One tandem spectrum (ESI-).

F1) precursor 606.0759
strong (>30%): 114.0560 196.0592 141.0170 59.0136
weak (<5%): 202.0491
Low-mass fragments fit 114.0560 C5H8NO2-, 59.0136 C2H3O2-. It comes off at 553 s. Energy setting: 40.

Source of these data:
Species: Mus musculus
MS platform: Thermo Q Exactive Orbitrap
Preparation in this study: Organoids washed in PBS, flash-frozen; extracted with 80% methanol and freeze-thaw, speedvac dried, resuspended in 80% acetonitrile; HILIC (XBridge BEH Amide) Q Exactive Orbitrap, polarity switching, m/z 60-900, data-dependent MS2.
Treatment: none (no isotopic labeling)
Material: embryonic stem cell derived eye organoids
Extract: 80% methanol
Strain: Rx-GFP knock-in EB5 embryonic stem cell line
Genotype: wild type
Title: Natural abundance of isotopic metabolite detection in mouse eye orgnaoids.
